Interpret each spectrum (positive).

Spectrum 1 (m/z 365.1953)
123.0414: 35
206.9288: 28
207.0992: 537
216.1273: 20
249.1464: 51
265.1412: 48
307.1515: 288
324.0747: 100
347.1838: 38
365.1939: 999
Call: Tentative formulas, best first: C18H30NaO6+ (score 0.17, explains 67%). RT = 3.0 min

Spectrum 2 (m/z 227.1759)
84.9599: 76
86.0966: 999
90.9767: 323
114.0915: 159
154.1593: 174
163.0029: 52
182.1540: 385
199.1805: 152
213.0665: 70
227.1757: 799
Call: Precursor loses CO to 199.1805, CH3NO to 182.1540. Fragment formulas: 199.1805 C11H23N2O+, 182.1540 C11H20NO+, 154.1593 C10H20N+, 114.0915 C6H12NO+, 86.0966 C5H12N+. Likely formula C12H22N2O2 ([M+H]+, ion C12H23N2O2+). Class: Carboxylic acids and derivatives. RT = 3.1 min.
Structure candidates for C12H22N2O2 [M+H]+, most likely first: 0.44 Cyclo(L-leucyl-leucyl), CC(C)CC1NC(=O)C(CC(C)C)NC1=O; 0.10 Cyclo-(Leu-Ile), CCC(C)C1N=C(O)C(CC(C)C)N=C1O; 0.06 cyclo(L-isoleucyl-isoleucyl), CCC(C)C1NC(=O)C(C(C)CC)NC1=O; 0.40 other

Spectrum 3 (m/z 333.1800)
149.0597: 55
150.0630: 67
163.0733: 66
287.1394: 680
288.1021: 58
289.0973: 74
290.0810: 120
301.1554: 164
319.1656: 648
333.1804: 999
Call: Fragments: 319.1656 C17H23N2O4+, 301.1554 C17H21N2O3+, 287.1394 C16H19N2O3+, 149.0597 C9H9O2+. Likely formula C18H24N2O4 ([M+H]+, ion C18H25N2O4+). RT = 3.1 min

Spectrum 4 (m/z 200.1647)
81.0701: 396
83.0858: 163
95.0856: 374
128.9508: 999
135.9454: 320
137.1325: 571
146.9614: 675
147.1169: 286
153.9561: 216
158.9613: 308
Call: Peaks explained: 137.1325 C10H17+, 81.0701 C6H9+. Tentative composition C11H22NO2+. Some main peaks are unassigned, so the spectrum may be mixed. RT = 3.1 min

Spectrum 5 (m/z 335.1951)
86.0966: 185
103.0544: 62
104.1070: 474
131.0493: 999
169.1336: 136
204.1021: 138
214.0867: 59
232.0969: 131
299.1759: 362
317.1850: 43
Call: Low-mass fragments fit 169.1336 C9H17N2O+, 104.1070 C5H14NO+, 86.0966 C5H12N+. Often a marker: 104.1070 (choline), 86.0966 (leucine or isoleucine immonium); isomers are possible. RT = 3.2 min

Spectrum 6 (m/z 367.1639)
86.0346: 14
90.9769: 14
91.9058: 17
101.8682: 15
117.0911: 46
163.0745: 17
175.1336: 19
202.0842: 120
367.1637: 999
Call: Assigned ions: 202.0842 C10H13NNaO2+, 175.1336 C9H19O3+, 117.0911 C6H13O2+. Tentative composition C19H24N2NaO4+. RT = 3.2 min

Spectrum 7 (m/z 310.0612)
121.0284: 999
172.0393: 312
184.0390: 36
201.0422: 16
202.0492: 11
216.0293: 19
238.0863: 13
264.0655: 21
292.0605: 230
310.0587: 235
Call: No confident match or formula. RT = 3.3 min

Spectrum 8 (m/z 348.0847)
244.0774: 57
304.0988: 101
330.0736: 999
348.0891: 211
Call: Precursor loses H2O to 330.0736. Tentative composition C18H13F3NO3+. RT = 3.3 min.
Structure candidates for C18H12F3NO3 [M+H]+, most likely first: 0.10 O=C(O)c1cc2c(cc1O)-c1[nH]c3ccc(C(F)(F)F)cc3c1CC2; 0.90 other

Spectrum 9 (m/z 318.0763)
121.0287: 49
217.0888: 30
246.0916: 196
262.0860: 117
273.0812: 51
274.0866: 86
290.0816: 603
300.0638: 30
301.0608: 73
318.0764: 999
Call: Precursor loses CO to 290.0816, CO2 to 274.0866. Main product ions: 290.0816 C18H12NO3+, 274.0866 C18H12NO2+, 262.0860 C17H12NO2+, 246.0916 C17H12NO+. Likely formula C19H11NO4 ([M+H]+, ion C19H12NO4+). RT = 3.6 min

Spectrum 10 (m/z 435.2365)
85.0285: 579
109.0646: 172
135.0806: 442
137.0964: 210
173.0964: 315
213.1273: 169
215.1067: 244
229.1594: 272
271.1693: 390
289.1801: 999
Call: Low-mass fragments fit 137.0964 C9H13O+, 135.0806 C9H11O+, 85.0285 C4H5O2+. Tentative formulas, best first: C24H35O7+ (score 0.24, explains 97%). RT = 3.6 min

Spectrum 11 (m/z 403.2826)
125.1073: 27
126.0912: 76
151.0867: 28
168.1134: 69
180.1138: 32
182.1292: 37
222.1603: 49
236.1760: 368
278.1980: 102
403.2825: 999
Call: Low-mass fragments fit 168.1134 C8H14N3O+, 151.0867 C8H11N2O+, 126.0912 C7H12NO+. Tentative formulas, best first: C21H35N6O2+ (score 0.12, explains 97%). RT = 3.7 min

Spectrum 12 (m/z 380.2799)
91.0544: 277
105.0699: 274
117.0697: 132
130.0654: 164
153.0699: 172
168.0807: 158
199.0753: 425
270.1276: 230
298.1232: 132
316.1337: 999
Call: Assigned ions: 199.0753 C13H11O2+, 168.0807 C12H10N+, 153.0699 C12H9+, 117.0697 C9H9+, 105.0699 C8H9+, 91.0544 C7H7+. Tentative composition C22H38NO4+. RT = 3.9 min

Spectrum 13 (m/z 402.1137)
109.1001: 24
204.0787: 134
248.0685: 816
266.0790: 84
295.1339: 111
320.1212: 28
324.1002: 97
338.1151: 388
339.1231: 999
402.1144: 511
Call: Tentative formulas, best first: C22H21NNaO3S+ (score 0.09, explains 96%). RT = 3.9 min

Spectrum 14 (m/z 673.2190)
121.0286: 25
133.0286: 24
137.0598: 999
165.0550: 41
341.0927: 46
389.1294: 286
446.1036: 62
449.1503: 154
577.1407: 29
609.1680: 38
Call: Tentative formulas, best first: C39H33N2O9+ (score 0.19, explains 95%). RT = 3.9 min

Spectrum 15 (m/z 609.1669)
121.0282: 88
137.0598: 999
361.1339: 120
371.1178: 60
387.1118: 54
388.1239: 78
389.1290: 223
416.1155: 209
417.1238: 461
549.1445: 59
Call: Tentative formulas, best first: C37H25N2O7+ (score 0.10, explains 94%). RT = 4.0 min

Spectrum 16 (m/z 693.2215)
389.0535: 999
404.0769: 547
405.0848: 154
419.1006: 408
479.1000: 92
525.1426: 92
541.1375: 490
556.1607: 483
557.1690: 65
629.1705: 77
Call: Tentative formulas, best first: C40H34N2NaO8+ (score 0.09, explains 97%). RT = 4.1 min

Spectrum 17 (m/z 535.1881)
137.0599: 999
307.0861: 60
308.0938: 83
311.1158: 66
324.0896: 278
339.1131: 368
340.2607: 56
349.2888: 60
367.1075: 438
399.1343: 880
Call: Tentative formulas, best first: C32H27N2O6+ (score 0.09, explains 84%). RT = 4.1 min

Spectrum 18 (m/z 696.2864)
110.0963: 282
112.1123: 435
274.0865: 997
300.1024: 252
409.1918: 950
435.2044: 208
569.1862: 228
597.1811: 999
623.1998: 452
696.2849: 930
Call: Low-mass fragments fit 112.1123 C7H14N+, 110.0963 C7H12N+. RT = 4.1 min

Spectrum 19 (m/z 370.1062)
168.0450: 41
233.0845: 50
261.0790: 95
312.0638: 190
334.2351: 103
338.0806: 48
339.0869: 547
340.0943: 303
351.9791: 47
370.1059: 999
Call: Tentative formulas, best first: C16H21FN3O2S2+ (score 0.21, explains 76%). RT = 4.2 min

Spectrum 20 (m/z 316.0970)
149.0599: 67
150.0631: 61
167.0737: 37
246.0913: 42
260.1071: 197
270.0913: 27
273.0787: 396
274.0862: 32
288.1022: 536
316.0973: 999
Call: Precursor loses CO to 288.1022. Main product ions: 288.1022 C19H14NO2+, 274.0862 C18H12NO2+, 260.1071 C18H14NO+, 246.0913 C17H12NO+. Tentative composition C20H14NO3+. RT = 4.3 min

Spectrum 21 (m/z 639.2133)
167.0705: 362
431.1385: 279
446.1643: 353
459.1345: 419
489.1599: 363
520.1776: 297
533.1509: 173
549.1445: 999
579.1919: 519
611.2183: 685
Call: Precursor loses CO to 611.2183, C2H4O2 to 579.1919. RT = 4.3 min

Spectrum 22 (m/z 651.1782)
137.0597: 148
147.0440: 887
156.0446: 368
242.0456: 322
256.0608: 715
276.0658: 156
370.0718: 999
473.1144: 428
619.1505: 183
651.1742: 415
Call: Precursor loses CH4O to 619.1505. Tentative formulas, best first: C27H31N4O15+ (score 0.15, explains 91%). RT = 4.4 min

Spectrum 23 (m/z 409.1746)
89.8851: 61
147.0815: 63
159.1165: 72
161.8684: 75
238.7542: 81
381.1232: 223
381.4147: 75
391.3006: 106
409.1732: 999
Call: Tentative composition C21H26N2NaO5+. Another ion of the same compound would help confirm this. RT = 4.4 min

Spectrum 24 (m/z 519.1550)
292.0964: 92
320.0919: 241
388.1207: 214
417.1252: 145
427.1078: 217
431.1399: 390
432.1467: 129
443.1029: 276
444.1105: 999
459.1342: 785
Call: Precursor loses C2H4O2 to 459.1342. Fragment formulas: 459.1342 C29H19N2O4+, 431.1399 C28H19N2O3+. Tentative composition C31H23N2O6+. RT = 4.4 min.
Structure candidates for C31H22N2O6 [M+H]+, most likely first: 0.18 COC(=O)C(=Cc1ccc(O)cc1)c1[nH]c2ccccc2c1C1=C(C(=O)OC)c2c([nH]c3ccccc23)C1=O; 0.82 other

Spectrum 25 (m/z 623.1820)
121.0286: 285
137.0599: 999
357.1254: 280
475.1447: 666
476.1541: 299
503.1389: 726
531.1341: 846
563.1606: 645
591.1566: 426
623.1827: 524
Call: Precursor loses CH4O to 591.1566, C2H4O2 to 563.1606. Fragment formulas: 531.1341 C35H19N2O4+, 503.1389 C34H19N2O3+, 137.0599 C8H9O2+. Tentative composition C38H27N2O7+. RT = 4.5 min

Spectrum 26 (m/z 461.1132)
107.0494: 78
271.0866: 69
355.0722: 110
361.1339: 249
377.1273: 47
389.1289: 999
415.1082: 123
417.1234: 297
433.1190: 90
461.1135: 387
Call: Precursor loses CO2 to 417.1234, CH2O2 to 415.1082. Tentative formulas, best first: C28H17N2O5+ (score 0.65, explains 96%); C20H21N4O7S+ (score 0.34, explains 100%). If right, neutral C28H16N2O5, [M+H]+. Assuming C28H17N2O5+: fragments: 433.1190 C27H17N2O4+, 417.1234 C27H17N2O3+, 415.1082 C27H15N2O3+, 389.1289 C26H17N2O2+, 361.1339 C25H17N2O+, 355.0722 C21H11N2O4+. RT = 4.5 min

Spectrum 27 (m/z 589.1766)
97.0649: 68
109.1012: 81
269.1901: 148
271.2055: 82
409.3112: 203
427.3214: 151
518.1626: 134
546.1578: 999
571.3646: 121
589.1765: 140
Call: Low-mass fragments fit 109.1012 C8H13+, 97.0649 C6H9O+. RT = 4.8 min

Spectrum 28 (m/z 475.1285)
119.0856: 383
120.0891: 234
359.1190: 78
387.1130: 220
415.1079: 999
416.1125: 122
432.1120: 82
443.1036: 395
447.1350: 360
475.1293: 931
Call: Precursor loses CH4O to 443.1036, C2H4O2 to 415.1079. Low-mass fragments fit 119.0856 C9H11+. Tentative formulas, best first: C21H23N4O7S+ (score 0.19, explains 82%). RT = 4.9 min

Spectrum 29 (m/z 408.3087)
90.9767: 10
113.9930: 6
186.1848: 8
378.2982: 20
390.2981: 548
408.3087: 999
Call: Precursor loses H2O to 390.2981. Tentative composition C22H43NNaO4+. RT = 5.0 min

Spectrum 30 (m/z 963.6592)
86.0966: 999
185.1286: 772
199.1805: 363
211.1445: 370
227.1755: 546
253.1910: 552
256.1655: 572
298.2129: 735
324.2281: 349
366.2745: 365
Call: Low-mass fragments fit 86.0966 C5H12N+. Often a marker: 86.0966 (leucine or isoleucine immonium); isomers are possible. RT = 5.0 min

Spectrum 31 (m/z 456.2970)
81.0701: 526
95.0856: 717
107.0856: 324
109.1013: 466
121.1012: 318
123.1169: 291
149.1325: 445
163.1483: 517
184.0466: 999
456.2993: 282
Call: Low-mass fragments fit 163.1483 C12H19+, 95.0856 C7H11+, 81.0701 C6H9+. RT = 5.1 min

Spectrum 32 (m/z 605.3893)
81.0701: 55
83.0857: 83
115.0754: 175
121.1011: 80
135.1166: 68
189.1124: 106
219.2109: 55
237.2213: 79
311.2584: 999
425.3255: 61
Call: Tentative formulas, best first: C31H57O11+ (score 0.72, explains 100%). If right, neutral C31H56O11, [M+H]+. Assuming C31H57O11+: fragment formulas: 311.2584 C19H35O3+, 189.1124 C9H17O4+, 115.0754 C6H11O2+, 83.0857 C6H11+. RT = 5.1 min

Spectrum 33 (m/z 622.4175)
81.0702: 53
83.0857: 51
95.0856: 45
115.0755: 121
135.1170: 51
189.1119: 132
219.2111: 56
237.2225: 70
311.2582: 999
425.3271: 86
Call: Low-mass fragments fit 135.1170 C10H15+, 115.0755 C6H11O2+, 81.0702 C6H9+. Tentative formulas, best first: C31H60NO11+ (score 0.45, explains 89%). RT = 5.1 min

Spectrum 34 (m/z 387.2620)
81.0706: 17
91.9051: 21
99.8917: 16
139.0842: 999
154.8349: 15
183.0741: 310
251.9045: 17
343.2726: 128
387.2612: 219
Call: Precursor loses CO2 to 343.2726. Main product ions: 343.2726 C20H36N2NaO+, 183.0741 C6H12N2NaO3+, 139.0842 C5H12N2NaO+. Tentative composition C21H36N2NaO3+. RT = 5.1 min

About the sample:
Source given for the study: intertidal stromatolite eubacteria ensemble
MS platform: Q Exactive
Preparation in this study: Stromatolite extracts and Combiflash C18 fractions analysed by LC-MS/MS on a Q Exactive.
Setting: intertidal pool
Data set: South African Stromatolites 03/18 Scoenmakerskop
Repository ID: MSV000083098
